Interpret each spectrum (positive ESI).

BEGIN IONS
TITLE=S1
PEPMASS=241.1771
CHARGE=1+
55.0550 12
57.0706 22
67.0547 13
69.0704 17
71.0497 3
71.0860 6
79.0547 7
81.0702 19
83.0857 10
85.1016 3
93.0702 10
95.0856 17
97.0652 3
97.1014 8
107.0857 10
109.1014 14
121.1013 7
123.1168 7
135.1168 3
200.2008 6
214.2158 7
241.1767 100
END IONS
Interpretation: C12H26NaO3+; most likely C12H26O3 as [M+Na]+. No structure assigned. Estimated probability 0.73. Observed at 178 s.
Peak formulas, by exact mass: m/z 55.0550 C4H7+ (C8H19NaO3 lost) | m/z 57.0706 C4H9+ (C8H17NaO3 lost) | m/z 67.0547 C5H7+ (C7H19NaO3 lost) | m/z 69.0704 C5H9+ (C7H17NaO3 lost) | m/z 71.0497 C4H7O+ (C8H19NaO2 lost) | m/z 71.0860 C5H11+ (C7H15NaO3 lost) | m/z 79.0547 C6H7+ (C6H19NaO3 lost) | m/z 81.0702 C6H9+ (C6H17NaO3 lost) | m/z 83.0857 C6H11+ (C6H15NaO3 lost) | m/z 85.1016 C6H13+ (C6H13NaO3 lost) | m/z 93.0702 C7H9+ (C5H17NaO3 lost) | m/z 95.0856 C7H11+ (C5H15NaO3 lost) | m/z 97.0652 C6H9O+ (C6H17NaO2 lost) | m/z 97.1014 C7H13+ (C5H13NaO3 lost) | m/z 107.0857 C8H11+ (C4H15NaO3 lost) | m/z 109.1014 C8H13+ (C4H13NaO3 lost) | m/z 121.1013 C9H13+ (C3H13NaO3 lost) | m/z 123.1168 C9H15+ (C3H11NaO3 lost) | m/z 135.1168 C10H15+ (C2H11NaO3 lost) | m/z 241.1767 C12H26NaO3+ precursor

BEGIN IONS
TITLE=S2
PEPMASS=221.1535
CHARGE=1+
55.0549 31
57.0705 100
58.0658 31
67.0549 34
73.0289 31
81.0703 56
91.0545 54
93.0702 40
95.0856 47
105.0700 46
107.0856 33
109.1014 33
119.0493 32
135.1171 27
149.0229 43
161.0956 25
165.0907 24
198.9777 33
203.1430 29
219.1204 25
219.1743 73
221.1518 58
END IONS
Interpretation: Precursor loses H2O to 203.1430, C4H8 to 165.0907. Low-mass fragments fit 135.1171 C10H15+, 109.1014 C8H13+, 107.0856 C8H11+, 105.0700 C8H9+, 95.0856 C7H11+, 93.0702 C7H9+, 91.0545 C7H7+, 81.0703 C6H9+, 73.0289 C3H5O2+, 67.0549 C5H7+, 58.0658 C3H8N+, 57.0705 C4H9+. Often a marker: 91.0545 (benzyl or tropylium); isomers are possible. Observed at 181 s.

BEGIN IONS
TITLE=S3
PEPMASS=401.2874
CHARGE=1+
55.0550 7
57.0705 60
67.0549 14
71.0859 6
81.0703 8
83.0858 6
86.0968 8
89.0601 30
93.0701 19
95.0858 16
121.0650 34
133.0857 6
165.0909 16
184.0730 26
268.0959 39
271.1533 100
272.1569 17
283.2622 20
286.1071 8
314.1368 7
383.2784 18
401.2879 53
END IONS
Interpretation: Low-mass fragments fit 133.0857 C6H13O3+, 121.0650 C8H9O+, 95.0858 C7H11+, 93.0701 C7H9+, 89.0601 C4H9O2+, 86.0968 C5H12N+, 83.0858 C6H11+, 81.0703 C6H9+, 71.0859 C5H11+, 67.0549 C5H7+, 57.0705 C4H9+. Often a marker: 89.0601 (polyethylene glycol unit); isomers are possible. Observed at 181 s.

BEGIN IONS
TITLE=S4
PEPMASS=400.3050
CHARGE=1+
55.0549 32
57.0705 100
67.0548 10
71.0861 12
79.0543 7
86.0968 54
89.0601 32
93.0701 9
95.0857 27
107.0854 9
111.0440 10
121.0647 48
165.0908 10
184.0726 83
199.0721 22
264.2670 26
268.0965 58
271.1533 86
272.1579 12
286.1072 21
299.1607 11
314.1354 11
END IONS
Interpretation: Low-mass fragments fit 121.0647 C8H9O+, 111.0440 C6H7O2+, 107.0854 C8H11+, 95.0857 C7H11+, 93.0701 C7H9+, 89.0601 C4H9O2+, 86.0968 C5H12N+, 79.0543 C6H7+, 71.0861 C5H11+, 67.0548 C5H7+, 57.0705 C4H9+, 55.0549 C4H7+. Often a marker: 89.0601 (polyethylene glycol unit); isomers are possible. Observed at 183 s.

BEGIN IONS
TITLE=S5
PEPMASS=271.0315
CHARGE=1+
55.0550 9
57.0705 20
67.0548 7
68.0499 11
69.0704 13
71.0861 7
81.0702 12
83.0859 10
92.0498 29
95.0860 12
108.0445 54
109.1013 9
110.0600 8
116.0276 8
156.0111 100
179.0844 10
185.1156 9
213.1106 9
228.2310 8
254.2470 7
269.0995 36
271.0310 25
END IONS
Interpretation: [M+H]+ of C9H10N4O2S2; best candidate, uncertain: sulfamethizole, Cc1nnc(NS(=O)(=O)c2ccc(N)cc2)s1. Estimated probability 0.62. Observed at 186 s.
Peak formulas, by exact mass: m/z 55.0550 C4H7+ | m/z 67.0548 C5H7+ | m/z 68.0499 C4H6N+ | m/z 69.0704 C5H9+ | m/z 81.0702 C6H9+ (C3H2N4O2S2 lost) | m/z 83.0859 C6H11+ (C3N4O2S2 lost) | m/z 92.0498 C6H6N+ (C3H5N3O2S2 lost) | m/z 95.0860 C7H11+ (C2N4O2S2 lost) | m/z 108.0445 C6H6NO+ (C3H5N3OS2 lost) | m/z 110.0600 C6H8NO+ (C3H3N3OS2 lost) | m/z 116.0276 C3H6N3S+ (C6H5NO2S lost) | m/z 156.0111 C6H6NO2S+ (C3H5N3S lost) | m/z 271.0310 C9H11N4O2S2+ precursor
Possible structures for C9H10N4O2S2 [M+H]+ (probability): sulfamethizole, Cc1nnc(NS(=O)(=O)c2ccc(N)cc2)s1 (0.62) | something else (0.38)

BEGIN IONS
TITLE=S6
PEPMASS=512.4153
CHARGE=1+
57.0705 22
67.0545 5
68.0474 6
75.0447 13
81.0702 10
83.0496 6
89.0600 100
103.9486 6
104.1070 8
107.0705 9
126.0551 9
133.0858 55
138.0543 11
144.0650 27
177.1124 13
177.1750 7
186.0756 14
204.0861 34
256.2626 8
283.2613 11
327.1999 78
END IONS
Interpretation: Best ion formula, uncertain: C26H58NO8+. Estimated probability 0.76. Observed at 188 s.
Peak formulas, by exact mass: m/z 57.0705 C4H9+ | m/z 67.0545 C5H7+ | m/z 75.0447 C3H7O2+ | m/z 81.0702 C6H9+ | m/z 83.0496 C5H7O+ | m/z 89.0600 C4H9O2+ | m/z 107.0705 C4H11O3+ | m/z 133.0858 C6H13O3+ | m/z 177.1124 C8H17O4+ | m/z 186.0756 C8H12NO4+ | m/z 204.0861 C8H14NO5+ | m/z 256.2626 C16H34NO+

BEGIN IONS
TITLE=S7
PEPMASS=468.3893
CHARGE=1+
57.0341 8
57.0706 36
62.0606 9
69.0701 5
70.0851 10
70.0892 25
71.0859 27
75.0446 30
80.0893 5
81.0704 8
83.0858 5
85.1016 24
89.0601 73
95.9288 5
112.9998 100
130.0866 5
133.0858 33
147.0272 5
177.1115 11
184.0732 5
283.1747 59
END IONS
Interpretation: Best ion formula, uncertain: C24H54NO7+. Estimated probability 0.51. Observed at 189 s.
Peak formulas, by exact mass: m/z 57.0341 C3H5O+ | m/z 57.0706 C4H9+ | m/z 69.0701 C5H9+ | m/z 71.0859 C5H11+ | m/z 75.0446 C3H7O2+ | m/z 81.0704 C6H9+ | m/z 83.0858 C6H11+ | m/z 85.1016 C6H13+ | m/z 283.1747 C12H27O7+ (C12H27N lost)
Possible structures for C24H50O7 [M+NH4]+ (probability): Hexaethylene glycol monododecyl ether, CCCCCCCCCCCCOCCOCCOCCOCCOCCOCCO (0.34) | something else (0.66)

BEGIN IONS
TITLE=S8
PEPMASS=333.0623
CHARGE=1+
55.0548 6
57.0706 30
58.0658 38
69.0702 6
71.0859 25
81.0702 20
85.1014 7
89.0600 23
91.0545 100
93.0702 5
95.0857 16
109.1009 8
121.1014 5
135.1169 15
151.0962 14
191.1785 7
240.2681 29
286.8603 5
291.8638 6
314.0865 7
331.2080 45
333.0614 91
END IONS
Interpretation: Low-mass fragments fit 135.1169 C10H15+, 121.1014 C9H13+, 109.1009 C8H13+, 95.0857 C7H11+, 93.0702 C7H9+, 91.0545 C7H7+, 89.0600 C4H9O2+, 85.1014 C6H13+, 81.0702 C6H9+, 71.0859 C5H11+, 69.0702 C5H9+, 58.0658 C3H8N+, 57.0706 C4H9+, 55.0548 C4H7+. Often a marker: 91.0545 (benzyl or tropylium), 89.0600 (polyethylene glycol unit); isomers are possible. Observed at 192 s.

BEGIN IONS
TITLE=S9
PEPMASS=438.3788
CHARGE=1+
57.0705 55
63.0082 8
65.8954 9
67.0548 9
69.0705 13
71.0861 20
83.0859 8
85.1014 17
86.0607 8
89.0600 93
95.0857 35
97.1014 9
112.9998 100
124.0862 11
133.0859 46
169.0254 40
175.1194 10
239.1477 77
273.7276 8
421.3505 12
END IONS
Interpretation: Ion formula C23H52NO6+; adduct and structure open. Class: Organooxygen compounds. Estimated probability 0.92. Observed at 194 s.
Peak formulas, by exact mass: m/z 57.0705 C4H9+ | m/z 63.0082 CH3O3+ | m/z 67.0548 C5H7+ | m/z 69.0705 C5H9+ | m/z 71.0861 C5H11+ | m/z 83.0859 C6H11+ | m/z 85.1014 C6H13+ | m/z 95.0857 C7H11+ | m/z 97.1014 C7H13+

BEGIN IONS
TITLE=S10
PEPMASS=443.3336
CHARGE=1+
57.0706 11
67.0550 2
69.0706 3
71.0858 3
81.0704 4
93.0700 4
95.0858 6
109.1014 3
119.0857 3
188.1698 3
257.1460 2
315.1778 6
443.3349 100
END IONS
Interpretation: C23H48NaO6+; most likely C23H48O6 as [M+Na]+. No structure assigned. Class: Organooxygen compounds. This ion alone may not settle the call. Estimated probability 0.80. Observed at 194 s.
Peak formulas, by exact mass: m/z 57.0706 C4H9+ | m/z 67.0550 C5H7+ | m/z 69.0706 C5H9+ | m/z 71.0858 C5H11+ | m/z 81.0704 C6H9+ | m/z 93.0700 C7H9+ | m/z 95.0858 C7H11+ | m/z 109.1014 C8H13+ | m/z 119.0857 C9H11+ | m/z 315.1778 C14H28NaO6+ (C9H20 lost) | m/z 443.3349 C23H48NaO6+ precursor

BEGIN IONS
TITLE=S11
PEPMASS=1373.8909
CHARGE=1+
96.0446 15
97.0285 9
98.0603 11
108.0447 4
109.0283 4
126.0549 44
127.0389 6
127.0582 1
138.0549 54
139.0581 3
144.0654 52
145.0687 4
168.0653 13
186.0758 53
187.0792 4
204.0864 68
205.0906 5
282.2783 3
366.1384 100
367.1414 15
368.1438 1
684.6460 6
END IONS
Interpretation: Low-mass fragments fit 144.0654 C6H10NO3+, 138.0549 C7H8NO2+, 127.0389 C6H7O3+, 126.0549 C6H8NO2+, 98.0603 C5H8NO+, 97.0285 C5H5O2+, 96.0446 C5H6NO+. Observed at 196 s.

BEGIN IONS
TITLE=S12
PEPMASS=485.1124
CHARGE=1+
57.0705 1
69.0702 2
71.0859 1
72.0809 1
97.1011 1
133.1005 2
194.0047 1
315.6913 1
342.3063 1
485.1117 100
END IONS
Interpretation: Best ion formula, uncertain: C23H21F3N2NaO3S+. This ion alone may not settle the call. Estimated probability 0.73. Observed at 199 s.
Peak formulas, by exact mass: m/z 57.0705 C4H9+ | m/z 69.0702 C5H9+ | m/z 71.0859 C5H11+ | m/z 72.0809 C4H10N+ | m/z 97.1011 C7H13+ | m/z 133.1005 C10H13+ | m/z 485.1117 C23H21F3N2NaO3S+ precursor

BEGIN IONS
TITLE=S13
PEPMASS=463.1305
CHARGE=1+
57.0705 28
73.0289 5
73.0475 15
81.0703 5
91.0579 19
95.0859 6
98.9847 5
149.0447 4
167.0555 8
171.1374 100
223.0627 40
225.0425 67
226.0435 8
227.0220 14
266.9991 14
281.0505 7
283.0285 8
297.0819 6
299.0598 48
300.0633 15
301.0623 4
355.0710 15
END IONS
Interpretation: Ion formula C23H22F3N2O3S+; adduct and structure open. Estimated probability 0.99. Observed at 199 s.
Peak formulas, by exact mass: m/z 57.0705 C4H9+ | m/z 73.0289 C3H5O2+ | m/z 81.0703 C6H9+ | m/z 91.0579 C4H11S+ | m/z 95.0859 C7H11+ | m/z 297.0819 C20H10FN2+ (C3H12F2O3S lost)

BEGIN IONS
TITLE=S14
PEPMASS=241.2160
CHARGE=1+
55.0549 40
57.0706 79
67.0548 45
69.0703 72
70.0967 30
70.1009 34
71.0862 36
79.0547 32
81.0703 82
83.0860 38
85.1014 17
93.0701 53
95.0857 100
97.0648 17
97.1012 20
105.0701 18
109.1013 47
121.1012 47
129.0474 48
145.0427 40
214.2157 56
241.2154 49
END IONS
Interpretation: C15H29O2+; most likely C15H28O2 as [M+H]+. No structure assigned. Estimated probability 0.72. Observed at 200 s.
Peak formulas, by exact mass: m/z 55.0549 C4H7+ (C11H22O2 lost) | m/z 57.0706 C4H9+ (C11H20O2 lost) | m/z 67.0548 C5H7+ (C10H22O2 lost) | m/z 69.0703 C5H9+ (C10H20O2 lost) | m/z 71.0862 C5H11+ (C10H18O2 lost) | m/z 79.0547 C6H7+ (C9H22O2 lost) | m/z 81.0703 C6H9+ (C9H20O2 lost) | m/z 83.0860 C6H11+ (C9H18O2 lost) | m/z 85.1014 C6H13+ (C9H16O2 lost) | m/z 93.0701 C7H9+ (C8H20O2 lost) | m/z 95.0857 C7H11+ (C8H18O2 lost) | m/z 97.0648 C6H9O+ (C9H20O lost) | m/z 97.1012 C7H13+ (C8H16O2 lost) | m/z 105.0701 C8H9+ (C7H20O2 lost) | m/z 109.1013 C8H13+ (C7H16O2 lost) | m/z 121.1012 C9H13+ (C6H16O2 lost) | m/z 241.2154 C15H29O2+ precursor

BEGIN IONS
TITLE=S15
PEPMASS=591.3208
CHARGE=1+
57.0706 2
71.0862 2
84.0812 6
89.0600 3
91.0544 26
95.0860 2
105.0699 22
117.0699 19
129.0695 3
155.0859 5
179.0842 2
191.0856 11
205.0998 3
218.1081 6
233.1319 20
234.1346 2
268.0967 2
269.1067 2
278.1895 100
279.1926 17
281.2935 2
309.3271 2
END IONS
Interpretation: Best ion formula, uncertain: C38H43N2O4+. Estimated probability 0.71. Observed at 201 s.
Peak formulas, by exact mass: m/z 84.0812 C5H10N+ | m/z 91.0544 C7H7+ | m/z 105.0699 C8H9+ | m/z 117.0699 C9H9+ | m/z 155.0859 C12H11+ | m/z 191.0856 C15H11+ | m/z 233.1319 C18H17+ | m/z 278.1895 C20H24N+

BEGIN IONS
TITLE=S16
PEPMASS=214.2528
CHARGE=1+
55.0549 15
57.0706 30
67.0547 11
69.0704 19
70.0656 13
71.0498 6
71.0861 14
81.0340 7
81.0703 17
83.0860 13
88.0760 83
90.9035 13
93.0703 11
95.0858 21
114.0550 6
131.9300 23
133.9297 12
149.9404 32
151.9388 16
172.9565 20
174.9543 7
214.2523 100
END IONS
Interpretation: Best ion formula, uncertain: C14H32N+. Observed at 204 s.

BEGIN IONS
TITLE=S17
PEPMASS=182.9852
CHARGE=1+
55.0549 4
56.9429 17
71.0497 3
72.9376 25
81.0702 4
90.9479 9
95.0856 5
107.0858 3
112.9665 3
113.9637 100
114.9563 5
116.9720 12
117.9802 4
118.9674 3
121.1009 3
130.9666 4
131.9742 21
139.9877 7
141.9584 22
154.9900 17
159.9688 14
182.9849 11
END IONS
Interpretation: Reads as inorganic or metal-containing ion. Estimated probability 0.80. Observed at 209 s.

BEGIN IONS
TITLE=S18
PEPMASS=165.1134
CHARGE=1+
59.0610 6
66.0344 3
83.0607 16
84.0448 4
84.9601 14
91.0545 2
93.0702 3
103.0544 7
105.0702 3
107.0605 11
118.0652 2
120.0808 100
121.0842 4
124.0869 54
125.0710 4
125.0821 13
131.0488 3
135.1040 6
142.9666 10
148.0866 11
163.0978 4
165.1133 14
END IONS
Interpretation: Ion formula C8H13N4+; adduct and structure open. Observed at 209 s.

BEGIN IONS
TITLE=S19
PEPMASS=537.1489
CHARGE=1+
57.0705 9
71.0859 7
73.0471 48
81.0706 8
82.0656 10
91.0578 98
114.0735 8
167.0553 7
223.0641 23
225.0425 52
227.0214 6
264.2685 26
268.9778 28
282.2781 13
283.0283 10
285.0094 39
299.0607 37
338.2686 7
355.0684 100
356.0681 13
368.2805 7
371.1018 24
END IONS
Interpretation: Reads as siloxane background ion. Estimated probability 0.95. Observed at 211 s.

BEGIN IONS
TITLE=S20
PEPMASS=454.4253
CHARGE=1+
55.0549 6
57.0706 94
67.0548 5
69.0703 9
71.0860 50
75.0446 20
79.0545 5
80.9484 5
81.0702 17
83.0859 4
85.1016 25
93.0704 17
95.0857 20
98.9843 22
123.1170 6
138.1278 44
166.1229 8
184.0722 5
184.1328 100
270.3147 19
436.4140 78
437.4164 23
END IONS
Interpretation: [M+H]+ of C28H55NO3; probably 10-(octadecylamino)-10-oxodecanoic acid, CCCCCCCCCCCCCCCCCCNC(=O)CCCCCCCCC(=O)O or a near isomer. Estimated probability 0.73. Observed at 213 s.
Peak formulas, by exact mass: m/z 55.0549 C4H7+ | m/z 57.0706 C4H9+ | m/z 67.0548 C5H7+ | m/z 69.0703 C5H9+ | m/z 71.0860 C5H11+ | m/z 75.0446 C3H7O2+ | m/z 79.0545 C6H7+ | m/z 81.0702 C6H9+ | m/z 83.0859 C6H11+ | m/z 85.1016 C6H13+ | m/z 93.0704 C7H9+ | m/z 95.0857 C7H11+ | m/z 123.1170 C9H15+ | m/z 138.1278 C9H16N+ | m/z 166.1229 C10H16NO+ | m/z 184.1328 C10H18NO2+ | m/z 270.3147 C18H40N+ (C10H16O3 lost) | m/z 436.4140 C28H54NO2+ (H2O lost)
Possible structures for C28H55NO3 [M+H]+ (probability): 10-(octadecylamino)-10-oxodecanoic acid, CCCCCCCCCCCCCCCCCCNC(=O)CCCCCCCCC(=O)O (0.73) | something else (0.27)

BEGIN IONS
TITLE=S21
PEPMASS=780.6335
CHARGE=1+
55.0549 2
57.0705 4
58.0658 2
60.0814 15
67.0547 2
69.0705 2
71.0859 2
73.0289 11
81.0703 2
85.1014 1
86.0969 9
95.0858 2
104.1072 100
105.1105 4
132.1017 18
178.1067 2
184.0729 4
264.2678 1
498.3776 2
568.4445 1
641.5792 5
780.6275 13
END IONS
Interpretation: C46H86NO8+; most likely C46H86NO8 as [M]+. No structure assigned. Estimated probability 0.89. Observed at 213 s.
Peak formulas, by exact mass: m/z 57.0705 C4H9+ | m/z 60.0814 C3H10N+ | m/z 73.0289 C3H5O2+ | m/z 86.0969 C5H12N+ | m/z 104.1072 C5H14NO+ | m/z 132.1017 C6H14NO2+ | m/z 780.6275 C46H86NO8+ precursor

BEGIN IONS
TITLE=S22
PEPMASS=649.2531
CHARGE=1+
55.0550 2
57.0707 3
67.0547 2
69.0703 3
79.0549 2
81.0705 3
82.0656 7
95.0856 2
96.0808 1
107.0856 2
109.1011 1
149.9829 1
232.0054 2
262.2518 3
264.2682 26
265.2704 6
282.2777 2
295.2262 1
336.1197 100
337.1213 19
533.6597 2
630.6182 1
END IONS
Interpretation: [2M+Na]+ of C18H19NO4, probably Coumarin 314, CCOC(=O)c1cc2cc3c4c(c2oc1=O)CCCN4CCC3. This ion alone may not settle the call. Estimated probability 0.72. Observed at 214 s.
Peak formulas, by exact mass: m/z 82.0656 C5H8N+ | m/z 336.1197 C18H19NNaO4+

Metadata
MS platform: Q Exactive Plus
Run type: pooled QC
Method: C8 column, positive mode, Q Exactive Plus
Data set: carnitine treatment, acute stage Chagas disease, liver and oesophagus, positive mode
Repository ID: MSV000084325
